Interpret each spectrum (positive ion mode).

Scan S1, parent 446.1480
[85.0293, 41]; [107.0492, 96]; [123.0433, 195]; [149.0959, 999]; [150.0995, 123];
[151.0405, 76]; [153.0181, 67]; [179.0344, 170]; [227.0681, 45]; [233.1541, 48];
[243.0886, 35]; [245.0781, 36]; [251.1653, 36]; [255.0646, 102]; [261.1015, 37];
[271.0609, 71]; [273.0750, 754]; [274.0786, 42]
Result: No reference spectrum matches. Formula candidates: C21H25N3O6P+, score 0.10. Retention 3.3 min.

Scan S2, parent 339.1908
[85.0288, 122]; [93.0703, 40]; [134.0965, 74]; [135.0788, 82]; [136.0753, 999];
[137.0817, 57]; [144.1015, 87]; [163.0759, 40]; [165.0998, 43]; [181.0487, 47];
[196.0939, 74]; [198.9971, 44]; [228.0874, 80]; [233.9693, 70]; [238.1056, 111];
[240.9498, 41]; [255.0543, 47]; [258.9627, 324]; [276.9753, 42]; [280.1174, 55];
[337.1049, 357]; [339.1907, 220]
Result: Ion formula probably C17H27N2O5+. Confidence 0.55. Retention 3.0 min.
Annotated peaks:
  m/z 339.1907 C17H27N2O5+ (precursor)
  m/z 280.1174 C14H18NO5+ (loss of C3H9N)
  m/z 238.1056 C12H16NO4+ (loss of C5H11NO)
  m/z 228.0874 C10H14NO5+ (loss of C7H13N)
  m/z 181.0487 C9H9O4+ (loss of C8H18N2O)
  m/z 144.1015 C7H14NO2+ (loss of C10H13NO3)
  m/z 137.0817 C5H13O4+
  m/z 136.0753 C8H10NO+
  m/z 135.0788 C9H11O+
  m/z 134.0965 C9H12N+
  m/z 93.0703 C7H9+
  m/z 85.0288 C4H5O2+

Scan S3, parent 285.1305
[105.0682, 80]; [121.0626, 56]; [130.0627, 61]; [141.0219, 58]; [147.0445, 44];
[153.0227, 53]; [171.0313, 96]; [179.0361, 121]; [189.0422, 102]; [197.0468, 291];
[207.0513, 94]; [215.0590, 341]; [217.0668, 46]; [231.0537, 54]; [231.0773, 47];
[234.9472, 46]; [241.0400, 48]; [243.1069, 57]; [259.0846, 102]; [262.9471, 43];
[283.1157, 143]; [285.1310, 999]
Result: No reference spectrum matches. No confident formula. Neutral losses: C5H8 to 217.0668, C6H12O6 to 105.0682. Retention 2.8 min.

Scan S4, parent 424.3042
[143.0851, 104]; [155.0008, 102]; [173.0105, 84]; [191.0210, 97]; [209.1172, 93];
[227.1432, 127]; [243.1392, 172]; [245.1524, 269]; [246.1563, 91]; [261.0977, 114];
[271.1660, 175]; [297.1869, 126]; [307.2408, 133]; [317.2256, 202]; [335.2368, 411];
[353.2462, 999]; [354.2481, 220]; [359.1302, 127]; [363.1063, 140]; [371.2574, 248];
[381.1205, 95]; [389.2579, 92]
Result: Tentatively 3-alpha-7-beta-12-keto, CC(CCC(=O)O)C1CCC2C3C(O)CC4CC(O)CCC4(C)C3CC(=O)C12C or a related isomer (C24H38O5, [M+NH4]+). Likely class: Steroids and steroid derivatives. Confidence 0.56. Retention 4.9 min.
Annotated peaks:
  m/z 371.2574 C24H35O3+ (loss of 2 H2O + NH3)
  m/z 353.2462 C24H33O2+ (loss of H9NO3)
  m/z 335.2368 C24H31O+ (loss of H11NO4)
  m/z 307.2408 C23H31+ (loss of CH11NO5)
  m/z 227.1432 C16H19O+ (loss of C8H23NO4)
  m/z 209.1172 C12H17O3+
  m/z 143.0851 C11H11+
Structure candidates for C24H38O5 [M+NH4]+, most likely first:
  3-alpha-7-beta-12-keto, CC(CCC(=O)O)C1CCC2C3C(O)CC4CC(O)CCC4(C)C3CC(=O)C12C (0.36)
  7-Ketodeoxycholic acid, CC(CCC(=O)O)C1CCC2C3C(=O)CC4CC(O)CCC4(C)C3CC(O)C12C (0.14)
  other (0.50)

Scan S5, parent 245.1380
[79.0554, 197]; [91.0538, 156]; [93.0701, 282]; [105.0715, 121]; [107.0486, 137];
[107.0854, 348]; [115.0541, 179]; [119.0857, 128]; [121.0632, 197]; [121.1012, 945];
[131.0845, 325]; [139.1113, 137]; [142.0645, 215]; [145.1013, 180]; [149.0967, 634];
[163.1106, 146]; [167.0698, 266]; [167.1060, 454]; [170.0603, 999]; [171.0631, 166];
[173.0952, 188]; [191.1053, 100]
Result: C12H21O5+; most likely C12H20O5 as [M+H]+. No structure assigned. Confidence 0.96. Retention 3.7 min.
Annotated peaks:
  m/z 191.1053 C12H15O2+ (loss of 3 H2O)
  m/z 173.0952 C12H13O+ (loss of H8O4)
  m/z 167.1060 C10H15O2+ (loss of C2H6O3)
  m/z 167.0698 C9H11O3+ (loss of C3H10O2)
  m/z 163.1106 C11H15O+ (loss of CH6O4)
  m/z 149.0967 C10H13O+ (loss of C2H8O4)
  m/z 145.1013 C11H13+ (loss of CH8O5)
  m/z 139.1113 C9H15O+ (loss of C3H6O4)
  m/z 131.0845 C10H11+ (loss of C2H10O5)
  m/z 121.1012 C9H13+ (loss of C3H8O5)
  m/z 121.0632 C8H9O+ (loss of C4H12O4)
  m/z 119.0857 C9H11+ (loss of C3H10O5)
  m/z 115.0541 C9H7+ (loss of C3H14O5)
  m/z 107.0854 C8H11+ (loss of C4H10O5)
  m/z 107.0486 C7H7O+ (loss of C5H14O4)
  m/z 105.0715 C8H9+ (loss of C4H12O5)
  m/z 93.0701 C7H9+ (loss of C5H12O5)
  m/z 91.0538 C7H7+ (loss of C5H14O5)
  m/z 79.0554 C6H7+ (loss of C6H14O5)

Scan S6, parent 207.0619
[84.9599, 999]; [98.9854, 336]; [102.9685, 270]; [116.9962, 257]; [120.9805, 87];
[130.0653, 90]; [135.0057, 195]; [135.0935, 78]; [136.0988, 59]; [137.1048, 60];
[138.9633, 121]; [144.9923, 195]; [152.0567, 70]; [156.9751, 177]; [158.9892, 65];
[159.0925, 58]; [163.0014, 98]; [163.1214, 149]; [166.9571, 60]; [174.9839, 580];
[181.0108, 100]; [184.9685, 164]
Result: Ion formula probably C9H12NaO4+. This ion alone may not settle the call. Some main peaks are unassigned, so the spectrum may be mixed. Retention 2.8 min.

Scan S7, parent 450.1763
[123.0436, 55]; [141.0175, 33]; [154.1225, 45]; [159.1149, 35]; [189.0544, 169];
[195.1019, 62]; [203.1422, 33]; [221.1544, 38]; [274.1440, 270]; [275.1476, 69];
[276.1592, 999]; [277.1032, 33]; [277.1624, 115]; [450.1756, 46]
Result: C22H28NO9+; most likely C22H27NO9 as [M+H]+. No structure assigned. Confidence 0.74. Retention 3.8 min.
Annotated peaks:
  m/z 450.1756 C22H28NO9+ (precursor)
  m/z 276.1592 C16H22NO3+ (loss of C6H6O6)
  m/z 274.1440 C16H20NO3+ (loss of C6H8O6)
  m/z 195.1019 C11H15O3+
  m/z 189.0544 C11H9O3+
  m/z 154.1225 C9H16NO+
  m/z 123.0436 C7H7O2+
Structure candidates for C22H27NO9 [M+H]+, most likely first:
  O=C(O)C1OC(Oc2cc(C=CC=CC(=O)N3CCCCC3)ccc2O)C(O)C(O)C1O (0.28)
  O=C(O)C1OC(Oc2ccc(C=CC=CC(=O)N3CCCCC3)cc2O)C(O)C(O)C1O (in silico) (0.09)
  other (0.63)

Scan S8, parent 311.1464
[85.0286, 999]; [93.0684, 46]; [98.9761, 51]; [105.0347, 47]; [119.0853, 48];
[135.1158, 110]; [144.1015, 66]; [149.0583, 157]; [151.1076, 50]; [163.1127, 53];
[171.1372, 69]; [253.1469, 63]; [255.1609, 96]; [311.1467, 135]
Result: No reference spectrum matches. Formula candidates: C11H23N2O8+, score 0.18; C14H24NaO6+, score 0.13. Neutral losses: C6H8O6 to 135.1158. Retention 4.6 min.

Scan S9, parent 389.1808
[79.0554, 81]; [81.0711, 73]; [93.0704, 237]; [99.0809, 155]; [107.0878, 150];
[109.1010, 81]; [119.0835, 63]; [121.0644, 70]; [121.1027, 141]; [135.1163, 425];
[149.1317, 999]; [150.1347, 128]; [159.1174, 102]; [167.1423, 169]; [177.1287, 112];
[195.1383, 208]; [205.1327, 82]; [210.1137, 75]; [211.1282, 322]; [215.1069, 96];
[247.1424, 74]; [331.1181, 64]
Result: Ion formula probably C18H29O9+. Confidence 0.90. Retention 3.6 min.
Annotated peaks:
  m/z 195.1383 C12H19O2+ (loss of C6H10O7)
  m/z 177.1287 C12H17O+
  m/z 167.1423 C11H19O+
  m/z 159.1174 C12H15+
  m/z 149.1317 C11H17+
  m/z 135.1163 C10H15+
  m/z 121.1027 C9H13+
  m/z 121.0644 C8H9O+
  m/z 109.1010 C8H13+
  m/z 99.0809 C6H11O+
  m/z 93.0704 C7H9+
  m/z 81.0711 C6H9+
  m/z 79.0554 C6H7+

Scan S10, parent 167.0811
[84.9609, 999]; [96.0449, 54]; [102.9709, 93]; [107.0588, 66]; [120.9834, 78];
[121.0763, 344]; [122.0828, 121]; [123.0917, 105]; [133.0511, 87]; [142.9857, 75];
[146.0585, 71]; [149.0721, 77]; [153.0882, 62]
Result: Ion formula probably C8H11N2O2+. Some main peaks are unassigned, so the spectrum may be mixed. Retention 1.3 min.

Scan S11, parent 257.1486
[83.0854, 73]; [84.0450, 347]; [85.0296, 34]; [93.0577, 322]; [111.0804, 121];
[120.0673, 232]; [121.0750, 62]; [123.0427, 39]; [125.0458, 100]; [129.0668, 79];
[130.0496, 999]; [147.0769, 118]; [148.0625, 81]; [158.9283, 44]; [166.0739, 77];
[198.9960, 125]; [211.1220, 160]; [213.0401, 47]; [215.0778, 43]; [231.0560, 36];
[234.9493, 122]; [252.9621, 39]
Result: Ion formula probably C12H21N2O4+. Confidence 0.60. Retention 3.0 min.
Annotated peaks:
  m/z 147.0769 C5H11N2O3+ (loss of C7H10O)
  m/z 130.0496 C5H8NO3+ (loss of C7H13NO)
  m/z 129.0668 C5H9N2O2+ (loss of C7H12O2)
  m/z 121.0750 C7H9N2+ (loss of C5H12O4)
  m/z 111.0804 C7H11O+ (loss of C5H10N2O3)
  m/z 84.0450 C4H6NO+ (loss of C8H15NO3)
  m/z 83.0854 C6H11+ (loss of C6H10N2O4)
Structure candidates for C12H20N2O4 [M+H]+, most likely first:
  5-amino-2-(hept-2-enoylamino)-5-oxopentanoic acid, CCCCC=CC(=O)NC(CCC(N)=O)C(=O)O (in silico) (0.11)
  N(2)-[(2E)-3-methylhex-2-enoyl]-glutamine, CCCC(C)=CC(=O)NC(CCC(N)=O)C(=O)O (0.04)
  other (0.85)

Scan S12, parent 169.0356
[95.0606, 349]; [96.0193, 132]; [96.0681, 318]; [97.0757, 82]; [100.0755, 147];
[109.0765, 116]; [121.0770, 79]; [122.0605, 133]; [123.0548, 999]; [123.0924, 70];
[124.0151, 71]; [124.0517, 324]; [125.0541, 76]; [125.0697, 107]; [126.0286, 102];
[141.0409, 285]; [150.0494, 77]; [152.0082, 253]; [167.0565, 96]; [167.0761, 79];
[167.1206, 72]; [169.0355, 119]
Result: The ion is C5H5N4O3+. Some main peaks are unassigned, so the spectrum may be mixed. Retention 0.4 min.

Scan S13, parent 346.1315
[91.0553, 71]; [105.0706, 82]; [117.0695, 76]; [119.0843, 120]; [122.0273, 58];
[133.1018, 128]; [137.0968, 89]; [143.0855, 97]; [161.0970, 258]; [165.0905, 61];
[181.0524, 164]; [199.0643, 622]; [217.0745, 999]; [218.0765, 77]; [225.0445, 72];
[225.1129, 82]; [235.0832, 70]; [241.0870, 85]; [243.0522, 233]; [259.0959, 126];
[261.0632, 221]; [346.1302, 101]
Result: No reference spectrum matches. Formula candidates: C15H24NO6S+, score 0.28; C18H20NO6+, score 0.17. Retention 3.1 min.

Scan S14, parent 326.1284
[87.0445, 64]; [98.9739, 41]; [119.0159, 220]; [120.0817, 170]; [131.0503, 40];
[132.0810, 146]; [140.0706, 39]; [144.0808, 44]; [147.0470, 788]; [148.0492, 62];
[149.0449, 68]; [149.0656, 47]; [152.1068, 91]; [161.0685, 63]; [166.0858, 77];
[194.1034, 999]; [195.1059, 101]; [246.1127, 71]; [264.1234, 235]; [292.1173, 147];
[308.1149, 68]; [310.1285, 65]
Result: C12H24NO7S+; most likely C12H23NO7S as [M+H]+. No structure assigned. A better scan would help confirm this. Confidence 0.72. Retention 0.5 min.
Annotated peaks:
  m/z 308.1149 C12H22NO6S+ (loss of H2O)
  m/z 264.1234 C11H22NO4S+ (loss of CH2O3)
  m/z 246.1127 C11H20NO3S+ (loss of CH4O4)
  m/z 194.1034 C7H16NO5+ (loss of C5H8O2S)
  m/z 166.0858 C9H12NO2+ (loss of C3H12O5S)
  m/z 152.1068 C9H14NO+ (loss of C3H10O6S)
  m/z 149.0449 C5H9O5+ (loss of C7H15NO2S)
  m/z 147.0470 C6H11O2S+ (loss of C6H13NO5)
  m/z 144.0808 C10H10N+ (loss of C2H14O7S)
  m/z 132.0810 C9H10N+ (loss of C3H14O7S)
  m/z 120.0817 C8H10N+
  m/z 119.0159 C4H7O2S+
  m/z 98.9739 H3O4S+
  m/z 87.0445 C4H7O2+

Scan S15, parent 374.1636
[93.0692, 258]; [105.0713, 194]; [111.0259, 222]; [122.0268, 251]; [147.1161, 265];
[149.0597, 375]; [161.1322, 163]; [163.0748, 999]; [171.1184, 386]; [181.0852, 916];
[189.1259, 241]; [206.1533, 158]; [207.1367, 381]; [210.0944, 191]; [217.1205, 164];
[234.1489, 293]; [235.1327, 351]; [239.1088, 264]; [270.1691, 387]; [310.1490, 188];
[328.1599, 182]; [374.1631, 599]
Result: Ion formula probably C17H28NO6S+. Confidence 0.79. Retention 3.6 min.
Annotated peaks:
  m/z 374.1631 C17H28NO6S+ (precursor)
  m/z 328.1599 C16H26NO4S+ (loss of CH2O2)
  m/z 310.1490 C16H24NO3S+ (loss of CH2O2 + H2O)
  m/z 270.1691 C14H24NO4+ (loss of C3H4O2S)
  m/z 235.1327 C14H19O3+ (loss of C3H9NO3S)
  m/z 234.1489 C14H20NO2+ (loss of C3H8O4S)
  m/z 217.1205 C14H17O2+ (loss of C3H11NO4S)
  m/z 210.0944 C11H16NOS+ (loss of C6H12O5)
  m/z 207.1367 C13H19O2+ (loss of C4H9NO4S)
  m/z 206.1533 C13H20NO+ (loss of C4H8O5S)
  m/z 189.1259 C13H17O+ (loss of C4H11NO5S)
  m/z 181.0852 C10H13O3+ (loss of C7H15NO3S)
  m/z 163.0748 C10H11O2+
  m/z 161.1322 C12H17+
  m/z 149.0597 C9H9O2+
  m/z 147.1161 C11H15+
  m/z 122.0268 C3H8NO2S+
  m/z 111.0259 C6H7S+
  m/z 93.0692 C7H9+

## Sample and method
Organism: Homo sapiens
MS platform: impact
Material: Urine
Clinical group: non-type 1 diabetes
Method: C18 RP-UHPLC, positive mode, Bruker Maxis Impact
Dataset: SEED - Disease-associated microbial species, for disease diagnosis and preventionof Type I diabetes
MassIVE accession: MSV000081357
